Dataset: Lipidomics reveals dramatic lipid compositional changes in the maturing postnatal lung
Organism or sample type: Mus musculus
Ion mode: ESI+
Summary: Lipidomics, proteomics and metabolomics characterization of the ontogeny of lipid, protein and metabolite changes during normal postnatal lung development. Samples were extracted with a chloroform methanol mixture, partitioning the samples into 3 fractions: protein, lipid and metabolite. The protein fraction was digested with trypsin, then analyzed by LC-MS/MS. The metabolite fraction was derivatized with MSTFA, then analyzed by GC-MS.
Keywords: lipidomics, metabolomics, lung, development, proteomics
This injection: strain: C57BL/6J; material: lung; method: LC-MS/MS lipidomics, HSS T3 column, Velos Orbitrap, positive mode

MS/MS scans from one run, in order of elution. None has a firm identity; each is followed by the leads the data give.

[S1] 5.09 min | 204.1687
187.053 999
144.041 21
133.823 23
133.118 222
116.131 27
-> Ion formula C9H22N3O2+; adduct and structure open. This scan alone may not settle the call. Some main peaks are unassigned, so the spectrum may be mixed.

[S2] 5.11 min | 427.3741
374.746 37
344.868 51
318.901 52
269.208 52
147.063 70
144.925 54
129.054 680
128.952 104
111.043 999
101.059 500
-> C26H51O4+; most likely C26H50O4 as [M+H]+. No structure assigned. Class: Fatty Acyls. Estimated probability 0.99.
Peak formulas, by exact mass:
- 101.059 C5H9O2+
- 111.043 C6H7O2+
- 129.054 C6H9O3+
- 147.063 C6H11O4+
Ranked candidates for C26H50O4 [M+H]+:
- bis(8-methylnonyl) hexanedioate, CC(C)CCCCCCCOC(=O)CCCCC(=O)OCCCCCCCC(C)C (0.21)
- didecyl hexanedioate, CCCCCCCCCCOC(=O)CCCCC(=O)OCCCCCCCCCC (0.08)
- bis(5-methyl-2-propan-2-ylhexyl) hexanedioate, CC(C)CCC(COC(=O)CCCCC(=O)OCC(CCC(C)C)C(C)C)C(C)C (0.03)
- none of these (0.68)

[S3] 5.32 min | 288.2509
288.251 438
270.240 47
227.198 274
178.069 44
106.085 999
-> Likely Lauryl diethanolamide, CCCCCCCCCCCC(=O)N(CCO)CCO or a close isomer (C16H33NO3, [M+H]+). Class: Fatty Acyls. Estimated probability 0.83.
Peak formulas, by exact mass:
- 106.085 C4H12NO2+
- 227.198 C14H27O2+ (loss of C2H7NO)
- 270.240 C16H32NO2+ (loss of H2O)
- 288.251 C16H34NO3+ precursor
Ranked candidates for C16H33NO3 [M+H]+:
- Lauryl diethanolamide, CCCCCCCCCCCC(=O)N(CCO)CCO (0.43)
- none of these (0.57)

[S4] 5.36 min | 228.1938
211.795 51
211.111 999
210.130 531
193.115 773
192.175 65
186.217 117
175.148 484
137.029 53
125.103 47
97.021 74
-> Ion formula probably C13H26NO2+. Some main peaks are unassigned, so the spectrum may be mixed.

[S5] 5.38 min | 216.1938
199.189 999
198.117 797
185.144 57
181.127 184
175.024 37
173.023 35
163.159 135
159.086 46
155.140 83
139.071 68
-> Ion formula probably C12H26NO2+. Some main peaks are unassigned, so the spectrum may be mixed.

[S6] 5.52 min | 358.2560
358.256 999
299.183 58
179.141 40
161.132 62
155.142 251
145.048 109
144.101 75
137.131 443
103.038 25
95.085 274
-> C19H36NO5+; most likely C19H35NO5 as [M+H]+. No structure assigned. Estimated probability 0.84.
Peak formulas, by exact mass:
- 95.085 C7H11+
- 103.038 C4H7O3+
- 137.131 C10H17+
- 144.101 C7H14NO2+
- 145.048 C6H9O4+
- 155.142 C10H19O+
- 161.132 C12H17+
- 179.141 C12H19O+
- 299.183 C16H27O5+ (loss of C3H9N)
- 358.256 C19H36NO5+ precursor

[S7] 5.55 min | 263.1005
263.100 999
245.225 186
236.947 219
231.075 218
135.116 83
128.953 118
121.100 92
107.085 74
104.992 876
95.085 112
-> Neutral losses: CH4O to 231.075. By mass alone: 121.100 C9H13+, 107.085 C8H11+, 95.085 C7H11+. No confident formula. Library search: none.

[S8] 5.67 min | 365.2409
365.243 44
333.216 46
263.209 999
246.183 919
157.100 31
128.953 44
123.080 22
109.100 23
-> Tentative formulas, best first: C20H33N2O4+ 0.47. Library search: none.

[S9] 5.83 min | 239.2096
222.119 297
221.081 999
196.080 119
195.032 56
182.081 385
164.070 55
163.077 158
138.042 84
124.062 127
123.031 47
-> Ion formula C14H27N2O+; adduct and structure open. This scan alone may not settle the call. Some main peaks are unassigned, so the spectrum may be mixed.

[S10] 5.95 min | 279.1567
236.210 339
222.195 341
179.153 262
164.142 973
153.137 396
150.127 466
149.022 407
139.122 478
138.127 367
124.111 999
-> Ion formula probably C16H23O4+.

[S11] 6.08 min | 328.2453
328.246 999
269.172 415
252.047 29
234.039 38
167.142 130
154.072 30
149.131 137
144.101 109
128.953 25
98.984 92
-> C18H34NO4+; most likely C18H33NO4 as [M+H]+. No structure assigned. Class: Fatty Acyls. Estimated probability 0.88.
Peak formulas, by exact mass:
- 144.101 C7H14NO2+
- 149.131 C11H17+
- 167.142 C11H19O+
- 269.172 C15H25O4+ (loss of C3H9N)
- 328.246 C18H34NO4+ precursor

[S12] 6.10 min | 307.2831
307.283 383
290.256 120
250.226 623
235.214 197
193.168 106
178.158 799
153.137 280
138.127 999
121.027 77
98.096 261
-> [M+H]+ of C18H34N4; a weak lead is CCC1CC(=NN=C2CC(C)(C)NC(C)(C)C2)CC(C)(C)N1 or something close to it. Estimated probability 0.51.
Peak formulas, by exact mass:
- 98.096 C6H12N+
- 138.127 C9H16N+
- 153.137 C9H17N2+
- 178.158 C12H20N+
- 193.168 C12H21N2+
- 235.214 C15H27N2+ (loss of C3H8N2)
- 250.226 C15H28N3+ (loss of C3H7N)
- 290.256 C18H32N3+ (loss of NH3)
- 307.283 C18H35N4+ precursor
Ranked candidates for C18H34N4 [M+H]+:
- CC1(C)CC(=NN=C2CC(C)(C)NC(C)(C)C2)CC(C)(C)N1 (0.22)
- CCC1CC(=NN=C2CC(C)(C)NC(C)(C)C2)CC(C)(C)N1 (0.09)
- none of these (0.69)

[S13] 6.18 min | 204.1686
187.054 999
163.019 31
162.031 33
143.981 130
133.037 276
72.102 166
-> Ion formula C9H22N3O2+; adduct and structure open. This scan alone may not settle the call. Some main peaks are unassigned, so the spectrum may be mixed.

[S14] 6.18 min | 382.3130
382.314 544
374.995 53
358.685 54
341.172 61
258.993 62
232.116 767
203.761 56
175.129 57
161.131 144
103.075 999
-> By mass alone: 161.131 C12H17+, 103.075 C5H11O2+. No confident formula. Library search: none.

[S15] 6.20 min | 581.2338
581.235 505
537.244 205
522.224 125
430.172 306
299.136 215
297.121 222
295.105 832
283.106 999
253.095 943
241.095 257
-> C33H33N4O6+; most likely C33H32N4O6 as [M+H]+. No structure assigned. Estimated probability 0.74.
Peak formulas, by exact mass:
- 241.095 C14H13N2O2+
- 253.095 C15H13N2O2+
- 283.106 C16H15N2O3+
- 295.105 C17H15N2O3+
- 297.121 C17H17N2O3+
- 430.172 C25H24N3O4+
- 581.235 C33H33N4O6+ precursor
Ranked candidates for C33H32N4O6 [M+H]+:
- C#CC1=C(C)C(=O)NC1=Cc1[nH]c(C=C2N=C(C=C3NC(=O)C(C=C)=C3C)C(C)=C2CCC(=O)O)c(CCC(=O)O)c1C (in silico) (0.07)
- C=CC1=C(C)C(=Cc2[nH]c(C=C3NC(=O)C(C=CC(=O)O)=C3C)c(C)c2C=C)N=C1C=C1NC(=O)C(CCC(=O)O)=C1C (in silico) (0.03)
- none of these (0.90)

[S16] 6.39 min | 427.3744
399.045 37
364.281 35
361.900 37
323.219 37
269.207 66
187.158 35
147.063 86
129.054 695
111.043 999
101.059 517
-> C26H51O4+; most likely C26H50O4 as [M+H]+. No structure assigned. Class: Fatty Acyls. Estimated probability 0.99.
Peak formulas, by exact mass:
- 101.059 C5H9O2+
- 111.043 C6H7O2+
- 129.054 C6H9O3+
- 147.063 C6H11O4+
Ranked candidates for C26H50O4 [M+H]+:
- bis(8-methylnonyl) hexanedioate, CC(C)CCCCCCCOC(=O)CCCCC(=O)OCCCCCCCC(C)C (0.21)
- didecyl hexanedioate, CCCCCCCCCCOC(=O)CCCCC(=O)OCCCCCCCCCC (0.08)
- bis(5-methyl-2-propan-2-ylhexyl) hexanedioate, CC(C)CCC(COC(=O)CCCCC(=O)OCC(CCC(C)C)C(C)C)C(C)C (0.03)
- none of these (0.68)

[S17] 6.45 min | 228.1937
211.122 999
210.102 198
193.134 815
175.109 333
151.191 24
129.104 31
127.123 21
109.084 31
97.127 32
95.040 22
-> Ion formula probably C13H26NO2+. Some main peaks are unassigned, so the spectrum may be mixed.

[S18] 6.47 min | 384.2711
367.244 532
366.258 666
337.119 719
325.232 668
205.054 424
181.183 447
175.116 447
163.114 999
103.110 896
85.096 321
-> Ion formula probably C21H38NO5+.

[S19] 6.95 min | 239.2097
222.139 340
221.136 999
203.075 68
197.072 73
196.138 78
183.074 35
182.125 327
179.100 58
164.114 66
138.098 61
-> Ion formula C14H27N2O+; adduct and structure open. This scan alone may not settle the call. Some main peaks are unassigned, so the spectrum may be mixed.

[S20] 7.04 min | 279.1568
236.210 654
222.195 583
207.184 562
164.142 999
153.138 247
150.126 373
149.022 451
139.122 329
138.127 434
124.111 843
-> Ion formula probably C16H23O4+.

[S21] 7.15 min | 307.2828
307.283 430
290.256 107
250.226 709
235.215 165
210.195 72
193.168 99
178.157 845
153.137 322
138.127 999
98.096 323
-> [M+H]+ of C18H34N4; a weak lead is CCC1CC(=NN=C2CC(C)(C)NC(C)(C)C2)CC(C)(C)N1 or something close to it. Estimated probability 0.51.
Peak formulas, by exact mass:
- 98.096 C6H12N+
- 138.127 C9H16N+
- 153.137 C9H17N2+
- 178.157 C12H20N+
- 193.168 C12H21N2+
- 210.195 C12H24N3+ (loss of C6H11N)
- 235.215 C15H27N2+ (loss of C3H8N2)
- 250.226 C15H28N3+ (loss of C3H7N)
- 290.256 C18H32N3+ (loss of NH3)
- 307.283 C18H35N4+ precursor
Ranked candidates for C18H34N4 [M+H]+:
- CC1(C)CC(=NN=C2CC(C)(C)NC(C)(C)C2)CC(C)(C)N1 (0.22)
- CCC1CC(=NN=C2CC(C)(C)NC(C)(C)C2)CC(C)(C)N1 (0.09)
- none of these (0.69)

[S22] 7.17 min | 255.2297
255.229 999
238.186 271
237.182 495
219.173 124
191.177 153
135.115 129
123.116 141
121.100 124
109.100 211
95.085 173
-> Ion formula C16H31O2+; adduct and structure open. Estimated probability 0.95.
Peak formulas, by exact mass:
- 95.085 C7H11+
- 109.100 C8H13+
- 121.100 C9H13+
- 123.116 C9H15+
- 135.115 C10H15+
- 191.177 C14H23+ (loss of C2H8O2)
- 255.229 C16H31O2+ precursor

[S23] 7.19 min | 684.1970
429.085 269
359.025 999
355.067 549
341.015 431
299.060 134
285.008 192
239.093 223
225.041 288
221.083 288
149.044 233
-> Likely siloxane background ion. Estimated probability 0.95.

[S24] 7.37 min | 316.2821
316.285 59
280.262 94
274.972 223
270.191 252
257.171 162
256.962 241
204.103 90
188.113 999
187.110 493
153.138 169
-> No confident formula. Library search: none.

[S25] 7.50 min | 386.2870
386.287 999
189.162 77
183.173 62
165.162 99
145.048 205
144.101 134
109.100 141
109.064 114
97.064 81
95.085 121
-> Probably CAR 14:1;O, C21H39NO5, as [M+H]+. Estimated probability 0.80.
Peak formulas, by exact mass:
- 95.085 C7H11+
- 97.064 C6H9O+
- 109.064 C7H9O+
- 109.100 C8H13+
- 144.101 C7H14NO2+
- 145.048 C6H9O4+
- 165.162 C12H21+
- 183.173 C12H23O+
- 189.162 C14H21+
- 386.287 C21H40NO5+ precursor

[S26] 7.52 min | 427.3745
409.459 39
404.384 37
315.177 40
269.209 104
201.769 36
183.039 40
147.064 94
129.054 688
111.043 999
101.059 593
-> C26H51O4+; most likely C26H50O4 as [M+H]+. No structure assigned. Estimated probability 0.99.
Peak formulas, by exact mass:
- 101.059 C5H9O2+
- 111.043 C6H7O2+
- 129.054 C6H9O3+
- 147.064 C6H11O4+
- 269.209 C16H29O3+
Ranked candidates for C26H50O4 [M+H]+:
- bis(8-methylnonyl) hexanedioate, CC(C)CCCCCCCOC(=O)CCCCC(=O)OCCCCCCCC(C)C (0.21)
- didecyl hexanedioate, CCCCCCCCCCOC(=O)CCCCC(=O)OCCCCCCCCCC (0.08)
- bis(5-methyl-2-propan-2-ylhexyl) hexanedioate, CC(C)CCC(COC(=O)CCCCC(=O)OCC(CCC(C)C)C(C)C)C(C)C (0.03)
- none of these (0.68)

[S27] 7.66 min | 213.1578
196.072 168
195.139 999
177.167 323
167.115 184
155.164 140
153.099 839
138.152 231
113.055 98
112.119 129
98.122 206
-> C11H21N2O2+; most likely C11H20N2O2 as [M+H]+. No structure assigned. Some main peaks are unassigned, so the spectrum may be mixed.

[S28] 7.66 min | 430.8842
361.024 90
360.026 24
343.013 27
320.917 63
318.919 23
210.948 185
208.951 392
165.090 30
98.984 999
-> Likely inorganic or metal-containing ion. Estimated probability 0.80.

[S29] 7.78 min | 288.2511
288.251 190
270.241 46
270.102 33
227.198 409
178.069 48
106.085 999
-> Likely Lauryl diethanolamide, CCCCCCCCCCCC(=O)N(CCO)CCO or a close isomer (C16H33NO3, [M+H]+). Class: Fatty Acyls. Estimated probability 0.83.
Peak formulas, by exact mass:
- 106.085 C4H12NO2+
- 227.198 C14H27O2+ (loss of C2H7NO)
- 270.241 C16H32NO2+ (loss of H2O)
- 288.251 C16H34NO3+ precursor
Ranked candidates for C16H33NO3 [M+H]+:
- Lauryl diethanolamide, CCCCCCCCCCCC(=O)N(CCO)CCO (0.43)
- none of these (0.57)

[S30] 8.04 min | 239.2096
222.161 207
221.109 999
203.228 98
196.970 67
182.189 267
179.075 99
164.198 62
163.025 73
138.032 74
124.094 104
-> Ion formula C14H27N2O+; adduct and structure open. This scan alone may not settle the call. Some main peaks are unassigned, so the spectrum may be mixed.

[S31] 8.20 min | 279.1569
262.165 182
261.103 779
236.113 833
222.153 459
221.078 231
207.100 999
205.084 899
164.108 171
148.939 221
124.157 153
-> Ion formula probably C16H23O4+. Some main peaks are unassigned, so the spectrum may be mixed.

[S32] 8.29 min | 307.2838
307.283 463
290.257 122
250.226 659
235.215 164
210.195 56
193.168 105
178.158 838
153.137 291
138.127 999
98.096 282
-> [M+H]+ of C18H34N4; a weak lead is CCC1CC(=NN=C2CC(C)(C)NC(C)(C)C2)CC(C)(C)N1 or something close to it. Estimated probability 0.51.
Peak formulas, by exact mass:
- 98.096 C6H12N+
- 138.127 C9H16N+
- 153.137 C9H17N2+
- 178.158 C12H20N+
- 193.168 C12H21N2+
- 210.195 C12H24N3+ (loss of C6H11N)
- 235.215 C15H27N2+ (loss of C3H8N2)
- 250.226 C15H28N3+ (loss of C3H7N)
- 290.257 C18H32N3+ (loss of NH3)
- 307.283 C18H35N4+ precursor
Ranked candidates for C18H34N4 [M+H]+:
- CC1(C)CC(=NN=C2CC(C)(C)NC(C)(C)C2)CC(C)(C)N1 (0.22)
- CCC1CC(=NN=C2CC(C)(C)NC(C)(C)C2)CC(C)(C)N1 (0.09)
- none of these (0.69)

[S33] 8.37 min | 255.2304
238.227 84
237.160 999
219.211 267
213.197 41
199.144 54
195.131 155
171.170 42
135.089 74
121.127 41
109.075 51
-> Ion formula C16H31O2+; adduct and structure open. This scan alone may not settle the call. Some main peaks are unassigned, so the spectrum may be mixed.

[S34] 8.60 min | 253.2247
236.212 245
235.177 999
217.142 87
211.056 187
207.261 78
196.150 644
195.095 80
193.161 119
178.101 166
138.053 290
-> Ion formula C15H29N2O+; adduct and structure open. This scan alone may not settle the call. Some main peaks are unassigned, so the spectrum may be mixed.
